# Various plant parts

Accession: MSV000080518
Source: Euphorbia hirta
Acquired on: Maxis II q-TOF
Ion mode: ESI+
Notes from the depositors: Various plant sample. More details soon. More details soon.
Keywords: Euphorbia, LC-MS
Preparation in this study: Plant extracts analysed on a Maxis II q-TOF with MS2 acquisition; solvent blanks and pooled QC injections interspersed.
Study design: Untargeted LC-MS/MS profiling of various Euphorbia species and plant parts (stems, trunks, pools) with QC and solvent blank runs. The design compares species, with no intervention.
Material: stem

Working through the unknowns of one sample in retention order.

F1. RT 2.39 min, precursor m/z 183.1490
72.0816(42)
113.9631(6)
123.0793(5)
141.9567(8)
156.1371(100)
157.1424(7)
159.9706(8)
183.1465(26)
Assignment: Ion C10H19N2O+, likely [M+H]+ of C10H18N2O; structure open. This scan alone may not settle the call. (p = 0.91).
Assigned peaks: 183.1465 C10H19N2O+ (precursor) | 156.1371 C9H18NO+ loss of HCN | 123.0793 C8H11O+ loss of C2H8N2
Candidates, with the chance of each: N-(1-cyano-2-methylpropyl)-3-methylbutanamide, CC(C)CC(=O)NC(C#N)C(C)C as [M+H]+, p=0.07 | Valrocemide, CCCC(CCC)C(=O)NCC(N)=O as [M+H-H2O]+, p=0.04 | N-(1-cyano-2-methylpropyl)-2,2-dimethylpropanamide, CC(C)C(C#N)NC(=O)C(C)(C)C as [M+H]+, p=0.03 | other, p=0.86

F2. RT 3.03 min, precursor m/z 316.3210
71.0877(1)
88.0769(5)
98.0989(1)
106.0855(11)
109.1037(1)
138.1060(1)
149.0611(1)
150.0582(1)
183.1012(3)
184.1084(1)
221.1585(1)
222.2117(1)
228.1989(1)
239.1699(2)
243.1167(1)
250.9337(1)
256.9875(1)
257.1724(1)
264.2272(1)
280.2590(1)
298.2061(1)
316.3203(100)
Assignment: Tentative composition C19H42NO2+. This scan alone may not settle the call.

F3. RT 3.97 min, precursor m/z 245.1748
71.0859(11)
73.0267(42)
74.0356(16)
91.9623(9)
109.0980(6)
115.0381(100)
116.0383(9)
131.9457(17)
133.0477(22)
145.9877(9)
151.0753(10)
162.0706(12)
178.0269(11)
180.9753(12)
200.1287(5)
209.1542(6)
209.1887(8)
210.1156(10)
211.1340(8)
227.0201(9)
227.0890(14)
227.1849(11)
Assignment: The ion is C13H25O4+. This scan alone may not settle the call.

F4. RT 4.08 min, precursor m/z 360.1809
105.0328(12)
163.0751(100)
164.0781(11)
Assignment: Tentatively Di(propylene glycol) dibenzoate, CC(COCC(C)OC(=O)c1ccccc1)OC(=O)c1ccccc1 (C20H22O5, [M+NH4]+). Likely class: Benzene and substituted derivatives. (p = 0.63).
Assigned peaks: 163.0751 C10H11O2+ | 105.0328 C7H5O+
Candidates for C20H22O5 [M+NH4]+, with the chance of each: Di(propylene glycol) dibenzoate, CC(COCC(C)OC(=O)c1ccccc1)OC(=O)c1ccccc1, p=0.63 | 2-(2-benzoyloxypropoxy)propyl benzoate, CC(COC(=O)c1ccccc1)OCC(C)OC(=O)c1ccccc1, p=0.14 | 2-(1-benzoyloxypropan-2-yloxy)propyl benzoate, CC(COC(=O)c1ccccc1)OC(C)COC(=O)c1ccccc1, p=0.06 | 3-(3-benzoyloxypropoxy)propyl benzoate, O=C(OCCCOCCCOC(=O)c1ccccc1)c1ccccc1, p=0.04 | other, p=0.13

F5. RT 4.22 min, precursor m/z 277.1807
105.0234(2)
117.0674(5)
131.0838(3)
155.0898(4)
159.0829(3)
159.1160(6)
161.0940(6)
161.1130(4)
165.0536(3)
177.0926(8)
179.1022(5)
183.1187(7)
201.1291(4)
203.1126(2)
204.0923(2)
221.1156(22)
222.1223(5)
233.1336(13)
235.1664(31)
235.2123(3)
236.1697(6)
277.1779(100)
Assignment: The ion is C17H25O3+. This scan alone may not settle the call.

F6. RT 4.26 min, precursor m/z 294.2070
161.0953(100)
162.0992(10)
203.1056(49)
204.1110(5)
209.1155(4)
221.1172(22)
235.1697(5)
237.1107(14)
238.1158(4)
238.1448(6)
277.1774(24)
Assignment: Tentative composition C17H28NO3+. Another ion of the same compound would help confirm this. (p = 0.87).
Assigned peaks: 277.1774 C17H25O3+ loss of NH3 | 235.1697 C15H23O2+ loss of C2H5NO | 221.1172 C13H17O3+ loss of C4H11N | 209.1155 C12H17O3+ loss of C5H11N | 161.0953 C11H13O+

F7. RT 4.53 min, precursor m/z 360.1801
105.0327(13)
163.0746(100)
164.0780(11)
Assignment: Tentatively Di(propylene glycol) dibenzoate, CC(COCC(C)OC(=O)c1ccccc1)OC(=O)c1ccccc1 (C20H22O5, [M+NH4]+). Likely class: Benzene and substituted derivatives. (p = 0.63).
Assigned peaks: 163.0746 C10H11O2+ | 105.0327 C7H5O+
Candidates for C20H22O5 [M+NH4]+, with the chance of each: Di(propylene glycol) dibenzoate, CC(COCC(C)OC(=O)c1ccccc1)OC(=O)c1ccccc1, p=0.63 | 2-(2-benzoyloxypropoxy)propyl benzoate, CC(COC(=O)c1ccccc1)OCC(C)OC(=O)c1ccccc1, p=0.14 | 2-(1-benzoyloxypropan-2-yloxy)propyl benzoate, CC(COC(=O)c1ccccc1)OC(C)COC(=O)c1ccccc1, p=0.06 | 3-(3-benzoyloxypropoxy)propyl benzoate, O=C(OCCCOCCCOC(=O)c1ccccc1)c1ccccc1, p=0.04 | other, p=0.13

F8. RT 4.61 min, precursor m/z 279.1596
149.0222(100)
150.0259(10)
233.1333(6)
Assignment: [M+H]+ of C16H22O4; a weak lead is Dibutyl phthalate, CCCCOC(=O)c1ccccc1C(=O)OCCCC or something close to it. Likely class: Benzene and substituted derivatives. (p = 0.54).
Assigned peaks: 149.0222 C8H5O3+
Candidates for C16H22O4 [M+H]+, with the chance of each: Dibutyl phthalate, CCCCOC(=O)c1ccccc1C(=O)OCCCC, p=0.54 | Diisobutyl phthalate, CC(C)COC(=O)c1ccccc1C(=O)OCC(C)C, p=0.11 | other, p=0.35

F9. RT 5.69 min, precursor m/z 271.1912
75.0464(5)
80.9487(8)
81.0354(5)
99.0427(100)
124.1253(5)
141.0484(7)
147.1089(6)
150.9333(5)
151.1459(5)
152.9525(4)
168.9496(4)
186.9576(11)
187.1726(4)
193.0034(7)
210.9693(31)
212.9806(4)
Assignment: Tentative composition C15H27O4+. This scan alone may not settle the call.

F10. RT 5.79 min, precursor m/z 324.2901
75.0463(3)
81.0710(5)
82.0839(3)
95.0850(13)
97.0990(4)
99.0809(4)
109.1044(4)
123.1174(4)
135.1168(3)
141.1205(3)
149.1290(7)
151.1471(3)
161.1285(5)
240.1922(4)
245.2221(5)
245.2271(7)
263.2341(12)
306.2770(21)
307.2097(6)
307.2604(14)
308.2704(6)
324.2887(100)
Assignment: Ion C20H38NO2+, likely [M+H]+ of C20H37NO2; structure open.

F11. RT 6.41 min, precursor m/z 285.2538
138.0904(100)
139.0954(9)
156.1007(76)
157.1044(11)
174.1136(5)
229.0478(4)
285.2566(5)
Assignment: Ion C16H33N2O2+, likely [M+NH4]+ of C16H29NO2; structure open. This scan alone may not settle the call. (p = 0.75).
Assigned peaks: 156.1007 C8H14NO2+ | 138.0904 C8H12NO+

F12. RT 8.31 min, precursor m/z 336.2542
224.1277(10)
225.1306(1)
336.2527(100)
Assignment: The ion is C20H34NO3+. (p = 0.99).
Assigned peaks: 336.2527 C20H34NO3+ (precursor) | 224.1277 C12H18NO3+

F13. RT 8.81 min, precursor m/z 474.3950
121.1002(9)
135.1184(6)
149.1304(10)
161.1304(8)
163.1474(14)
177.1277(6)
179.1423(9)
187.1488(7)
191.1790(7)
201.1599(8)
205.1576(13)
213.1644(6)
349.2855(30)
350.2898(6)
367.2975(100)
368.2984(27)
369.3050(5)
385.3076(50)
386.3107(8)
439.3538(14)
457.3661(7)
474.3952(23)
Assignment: Tentative composition C30H52NO3+. This scan alone may not settle the call. Some main peaks are unassigned, so the spectrum may be mixed.

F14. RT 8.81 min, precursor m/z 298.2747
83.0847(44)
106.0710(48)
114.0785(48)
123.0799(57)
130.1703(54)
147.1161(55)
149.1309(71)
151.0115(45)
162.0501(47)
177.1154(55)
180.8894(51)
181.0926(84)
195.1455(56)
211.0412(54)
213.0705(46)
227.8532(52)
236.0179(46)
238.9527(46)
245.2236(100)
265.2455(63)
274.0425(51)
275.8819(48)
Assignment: Tentative composition C18H36NO2+.

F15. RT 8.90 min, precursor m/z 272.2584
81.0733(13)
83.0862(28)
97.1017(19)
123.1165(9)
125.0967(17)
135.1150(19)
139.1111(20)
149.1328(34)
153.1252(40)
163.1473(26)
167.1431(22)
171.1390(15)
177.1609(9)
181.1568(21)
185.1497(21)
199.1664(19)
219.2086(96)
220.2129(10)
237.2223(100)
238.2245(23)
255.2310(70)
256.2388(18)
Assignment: The ion is C16H34NO2+. This scan alone may not settle the call.

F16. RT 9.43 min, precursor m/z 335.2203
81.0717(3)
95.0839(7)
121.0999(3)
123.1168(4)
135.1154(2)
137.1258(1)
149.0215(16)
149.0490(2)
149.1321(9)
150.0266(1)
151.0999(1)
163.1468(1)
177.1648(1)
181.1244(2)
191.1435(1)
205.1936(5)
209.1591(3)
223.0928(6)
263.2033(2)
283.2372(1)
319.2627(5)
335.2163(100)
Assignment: The ion is C18H32NaO4+. This scan alone may not settle the call.

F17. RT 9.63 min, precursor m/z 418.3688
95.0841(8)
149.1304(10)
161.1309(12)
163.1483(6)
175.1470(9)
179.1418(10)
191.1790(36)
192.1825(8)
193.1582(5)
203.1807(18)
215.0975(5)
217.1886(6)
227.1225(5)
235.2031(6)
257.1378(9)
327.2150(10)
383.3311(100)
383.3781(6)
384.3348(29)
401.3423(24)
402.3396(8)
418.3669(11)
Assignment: Ion C27H48NO2+, likely [M+NH4]+ of C27H44O2; structure open. Likely class: Steroids and steroid derivatives. This scan alone may not settle the call. (p = 0.87).
Assigned peaks: 418.3669 C27H48NO2+ (precursor) | 383.3311 C27H43O+ loss of H2O + NH3 | 193.1582 C13H21O+ | 191.1790 C14H23+ | 179.1418 C12H19O+ | 175.1470 C13H19+ | 163.1483 C12H19+ | 161.1309 C12H17+
Candidates for C27H44O2 [M+NH4]+, with the chance of each: CC(CCC1OC1(C)C)C1CCC2C3CCC4CC(=O)CCC4(C)C3CCC12C, p=0.06 | 24-oxocholesterol (LMST01010133), CC(C)C(=O)CCC(C)C1CCC2C3CC=C4CC(O)CCC4(C)C3CCC12C, p=0.06 | other, p=0.88

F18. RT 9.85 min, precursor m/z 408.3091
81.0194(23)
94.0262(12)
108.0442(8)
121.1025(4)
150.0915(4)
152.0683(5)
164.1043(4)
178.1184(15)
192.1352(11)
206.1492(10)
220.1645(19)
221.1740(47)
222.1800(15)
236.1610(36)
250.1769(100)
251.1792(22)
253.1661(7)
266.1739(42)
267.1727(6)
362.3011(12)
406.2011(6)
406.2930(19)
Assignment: Tentative composition C22H43NNaO4+. Another ion of the same compound would help confirm this. (p = 0.79).
Assigned peaks: 362.3011 C21H41NNaO2+ loss of CH2O2 | 250.1769 C13H25NNaO2+ | 236.1610 C12H23NNaO2+ | 221.1740 C11H25O4+ | 192.1352 C10H19NNaO+ | 164.1043 C8H15NNaO+ | 152.0683 C6H11NNaO2+ | 150.0915 C9H12NO+ | 108.0442 C6H6NO+ | 94.0262 C3H5NNaO+

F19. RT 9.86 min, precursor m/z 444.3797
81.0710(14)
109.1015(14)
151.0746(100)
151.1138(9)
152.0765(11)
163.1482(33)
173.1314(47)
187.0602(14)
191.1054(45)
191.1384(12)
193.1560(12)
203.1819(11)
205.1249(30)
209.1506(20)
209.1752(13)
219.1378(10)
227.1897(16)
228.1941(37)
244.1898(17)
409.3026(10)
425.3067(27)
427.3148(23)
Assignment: Formula candidates: C24H50N3O4+ (58% of fragment height). Small ions: 173.1314 C13H17+, 163.1482 C12H19+, 109.1015 C8H13+.

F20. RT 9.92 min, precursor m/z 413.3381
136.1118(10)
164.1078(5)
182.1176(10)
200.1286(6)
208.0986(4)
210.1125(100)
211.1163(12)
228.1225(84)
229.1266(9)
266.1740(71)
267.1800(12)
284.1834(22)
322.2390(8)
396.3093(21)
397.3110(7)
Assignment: Ion C23H45N2O4+, likely [M+NH4]+ of C23H41NO4; structure open. (p = 0.81).
Assigned peaks: 396.3093 C23H42NO4+ loss of NH3 | 284.1834 C15H26NO4+ | 228.1225 C11H18NO4+ | 210.1125 C11H16NO3+ | 182.1176 C10H16NO2+ | 136.1118 C9H14N+

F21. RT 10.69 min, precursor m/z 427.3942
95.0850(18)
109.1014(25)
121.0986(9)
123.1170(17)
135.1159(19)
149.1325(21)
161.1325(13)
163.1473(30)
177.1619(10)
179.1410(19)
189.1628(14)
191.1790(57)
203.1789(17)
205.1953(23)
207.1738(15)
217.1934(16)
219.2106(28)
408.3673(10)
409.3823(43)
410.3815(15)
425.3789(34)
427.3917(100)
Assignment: Ion C30H51O+, likely [M+H]+ of C30H50O; structure open. (p = 0.86).
Assigned peaks: 427.3917 C30H51O+ (precursor) | 409.3823 C30H49+ loss of H2O | 219.2106 C16H27+ | 217.1934 C16H25+ | 207.1738 C14H23O+ | 205.1953 C15H25+ | 203.1789 C15H23+ | 191.1790 C14H23+ | 189.1628 C14H21+ | 163.1473 C12H19+ | 161.1325 C12H17+ | 109.1014 C8H13+ | 95.0850 C7H11+

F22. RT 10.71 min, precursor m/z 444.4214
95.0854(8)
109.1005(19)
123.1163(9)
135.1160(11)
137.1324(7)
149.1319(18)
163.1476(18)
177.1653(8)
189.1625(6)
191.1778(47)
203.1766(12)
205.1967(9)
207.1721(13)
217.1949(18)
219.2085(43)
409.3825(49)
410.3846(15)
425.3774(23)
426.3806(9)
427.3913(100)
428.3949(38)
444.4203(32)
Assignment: Ion C30H54NO+, likely [M+NH4]+ of C30H50O; structure open. (p = 0.74).
Assigned peaks: 444.4203 C30H54NO+ (precursor) | 427.3913 C30H51O+ loss of NH3 | 409.3825 C30H49+ loss of H2O + NH3 | 217.1949 C16H25+ | 191.1778 C14H23+ | 189.1625 C14H21+ | 163.1476 C12H19+ | 137.1324 C10H17+ | 109.1005 C8H13+ | 95.0854 C7H11+
Candidates for C30H50O [M+NH4]+, with the chance of each: beta-amyrin, CC1(C)CCC2(C)CCC3(C)C(=CCC4C5(C)CCC(O)C(C)(C)C5CCC43C)C2C1, p=0.22 | CC(C)C1=C2CCC3(C)C(CCC4C5(C)CCC(O)C(C)(C)C5CCC43C)C2(C)CC1, p=0.04 | other, p=0.74
